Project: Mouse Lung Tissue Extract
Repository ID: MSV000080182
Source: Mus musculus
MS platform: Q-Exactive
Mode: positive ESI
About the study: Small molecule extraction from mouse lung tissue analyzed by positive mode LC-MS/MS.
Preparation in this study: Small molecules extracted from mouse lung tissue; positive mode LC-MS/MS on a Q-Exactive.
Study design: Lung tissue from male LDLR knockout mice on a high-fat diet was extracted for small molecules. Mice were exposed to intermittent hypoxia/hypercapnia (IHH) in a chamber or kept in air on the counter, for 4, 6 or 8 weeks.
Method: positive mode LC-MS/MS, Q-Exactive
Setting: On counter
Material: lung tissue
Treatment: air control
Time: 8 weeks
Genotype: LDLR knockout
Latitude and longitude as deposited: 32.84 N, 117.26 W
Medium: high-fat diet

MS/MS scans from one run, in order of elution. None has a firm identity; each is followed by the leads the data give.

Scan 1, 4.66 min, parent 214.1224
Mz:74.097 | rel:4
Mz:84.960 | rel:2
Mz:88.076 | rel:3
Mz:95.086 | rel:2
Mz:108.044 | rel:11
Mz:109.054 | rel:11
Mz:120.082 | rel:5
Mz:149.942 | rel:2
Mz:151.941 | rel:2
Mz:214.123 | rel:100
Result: Composition C14H16NO+; not identified further. A better scan would help confirm this.

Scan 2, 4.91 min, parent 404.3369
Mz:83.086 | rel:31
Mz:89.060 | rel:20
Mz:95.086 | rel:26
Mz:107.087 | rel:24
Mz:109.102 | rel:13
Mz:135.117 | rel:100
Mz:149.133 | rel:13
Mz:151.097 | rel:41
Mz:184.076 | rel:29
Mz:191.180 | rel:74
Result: Best ion formula, uncertain: C22H46NO5+. A better scan would help confirm this.
Peaks: m/z 191.180 C14H23+; m/z 151.097 C6H15O4+; m/z 149.133 C11H17+; m/z 135.117 C10H15+; m/z 109.102 C8H13+; m/z 107.087 C8H11+; m/z 95.086 C7H11+; m/z 83.086 C6H11+

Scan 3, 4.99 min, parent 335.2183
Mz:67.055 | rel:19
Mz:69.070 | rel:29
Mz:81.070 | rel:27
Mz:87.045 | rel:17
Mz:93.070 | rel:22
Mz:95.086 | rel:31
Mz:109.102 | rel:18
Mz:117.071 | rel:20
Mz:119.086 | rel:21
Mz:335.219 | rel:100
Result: Small ions: 119.086 C9H11+, 109.102 C8H13+, 95.086 C7H11+, 93.070 C7H9+, 87.045 C4H7O2+, 81.070 C6H9+, 69.070 C5H9+, 67.055 C5H7+. Formula candidates: C15H31N2O6+ 0.12. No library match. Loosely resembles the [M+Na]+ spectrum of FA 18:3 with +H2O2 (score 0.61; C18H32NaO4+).

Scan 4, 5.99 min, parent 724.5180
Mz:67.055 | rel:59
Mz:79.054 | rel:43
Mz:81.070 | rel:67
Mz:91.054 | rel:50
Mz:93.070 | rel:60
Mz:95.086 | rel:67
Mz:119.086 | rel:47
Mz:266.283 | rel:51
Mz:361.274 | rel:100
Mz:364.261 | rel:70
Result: Small ions: 119.086 C9H11+, 95.086 C7H11+, 93.070 C7H9+, 91.054 C7H7+, 81.070 C6H9+, 79.054 C6H7+, 67.055 C5H7+. Possible markers: 91.054 (benzyl or tropylium). No formula scored well. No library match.

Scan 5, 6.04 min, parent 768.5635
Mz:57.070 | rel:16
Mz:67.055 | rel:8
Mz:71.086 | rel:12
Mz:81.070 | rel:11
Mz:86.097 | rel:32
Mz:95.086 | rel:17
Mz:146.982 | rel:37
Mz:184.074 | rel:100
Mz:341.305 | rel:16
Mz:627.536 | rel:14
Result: Small ions: 95.086 C7H11+, 86.097 C5H12N+, 81.070 C6H9+, 71.086 C5H11+, 67.055 C5H7+, 57.070 C4H9+. No formula scored well. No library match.

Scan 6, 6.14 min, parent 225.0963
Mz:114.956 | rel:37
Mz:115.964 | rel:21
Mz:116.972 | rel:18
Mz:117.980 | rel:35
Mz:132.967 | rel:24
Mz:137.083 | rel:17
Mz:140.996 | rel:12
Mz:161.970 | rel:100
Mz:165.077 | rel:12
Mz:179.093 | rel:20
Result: Best ion formula, uncertain: C9H13N4O3+. The call may need more than this one scan. Much of the strong signal is not assigned to this ion.

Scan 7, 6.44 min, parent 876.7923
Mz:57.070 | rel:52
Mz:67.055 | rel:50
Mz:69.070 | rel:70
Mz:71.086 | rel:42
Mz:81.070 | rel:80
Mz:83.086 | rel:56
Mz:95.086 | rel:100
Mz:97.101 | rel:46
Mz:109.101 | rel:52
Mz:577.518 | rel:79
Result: Small ions: 109.101 C8H13+, 97.101 C7H13+, 95.086 C7H11+, 83.086 C6H11+, 81.070 C6H9+, 71.086 C5H11+, 69.070 C5H9+, 67.055 C5H7+, 57.070 C4H9+. No formula scored well. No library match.

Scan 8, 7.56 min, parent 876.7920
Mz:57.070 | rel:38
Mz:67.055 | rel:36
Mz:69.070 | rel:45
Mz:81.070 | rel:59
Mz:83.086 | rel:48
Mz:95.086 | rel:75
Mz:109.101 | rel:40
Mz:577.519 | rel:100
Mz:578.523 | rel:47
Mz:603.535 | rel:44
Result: Small ions: 109.101 C8H13+, 95.086 C7H11+, 83.086 C6H11+, 81.070 C6H9+, 69.070 C5H9+, 67.055 C5H7+, 57.070 C4H9+. No formula scored well. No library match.

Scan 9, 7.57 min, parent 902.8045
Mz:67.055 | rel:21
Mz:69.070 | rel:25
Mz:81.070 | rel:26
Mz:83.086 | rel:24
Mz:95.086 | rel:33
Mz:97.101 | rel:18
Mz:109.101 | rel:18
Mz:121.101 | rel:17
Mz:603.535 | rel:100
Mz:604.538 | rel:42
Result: Small ions: 121.101 C9H13+, 109.101 C8H13+, 97.101 C7H13+, 95.086 C7H11+, 83.086 C6H11+, 81.070 C6H9+, 69.070 C5H9+, 67.055 C5H7+. No formula scored well. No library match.

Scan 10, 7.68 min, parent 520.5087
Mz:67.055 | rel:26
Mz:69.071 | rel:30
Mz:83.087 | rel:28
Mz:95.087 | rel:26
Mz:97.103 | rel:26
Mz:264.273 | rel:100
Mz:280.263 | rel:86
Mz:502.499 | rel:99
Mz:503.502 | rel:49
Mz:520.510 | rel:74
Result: Composition C34H66NO2+; not identified further. Class: Sphingolipids.
Peaks: m/z 520.510 precursor; m/z 502.499 C34H64NO+; m/z 280.263 C18H34NO+; m/z 83.087 C6H11+; m/z 69.071 C5H9+; m/z 67.055 C5H7+

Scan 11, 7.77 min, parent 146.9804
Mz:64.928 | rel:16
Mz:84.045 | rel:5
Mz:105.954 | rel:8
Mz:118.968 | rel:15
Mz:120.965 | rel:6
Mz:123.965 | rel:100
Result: Reads as inorganic or metal-containing ion.

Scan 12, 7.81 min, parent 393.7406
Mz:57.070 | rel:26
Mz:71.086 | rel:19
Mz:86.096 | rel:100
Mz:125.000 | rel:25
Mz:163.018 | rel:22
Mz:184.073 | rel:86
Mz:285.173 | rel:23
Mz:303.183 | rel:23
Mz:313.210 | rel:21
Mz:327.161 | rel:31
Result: Small ions: 86.096 C5H12N+, 71.086 C5H11+, 57.070 C4H9+. No formula scored well. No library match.

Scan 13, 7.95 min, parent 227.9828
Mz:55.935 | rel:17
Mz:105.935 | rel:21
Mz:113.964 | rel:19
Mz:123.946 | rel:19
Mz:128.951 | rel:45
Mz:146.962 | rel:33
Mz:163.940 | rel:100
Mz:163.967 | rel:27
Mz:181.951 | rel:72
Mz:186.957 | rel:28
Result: Reads as inorganic or metal-containing ion.

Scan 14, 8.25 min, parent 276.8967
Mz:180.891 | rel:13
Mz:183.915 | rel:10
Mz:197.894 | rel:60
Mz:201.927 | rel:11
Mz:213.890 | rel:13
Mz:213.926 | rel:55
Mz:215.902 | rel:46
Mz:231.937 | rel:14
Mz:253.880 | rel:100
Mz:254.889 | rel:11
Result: Reads as inorganic or metal-containing ion.

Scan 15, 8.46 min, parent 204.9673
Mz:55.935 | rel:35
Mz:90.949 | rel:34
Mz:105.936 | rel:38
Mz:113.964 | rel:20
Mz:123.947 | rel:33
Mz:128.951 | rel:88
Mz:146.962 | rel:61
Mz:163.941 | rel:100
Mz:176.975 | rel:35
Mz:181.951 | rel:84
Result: Reads as inorganic or metal-containing ion.
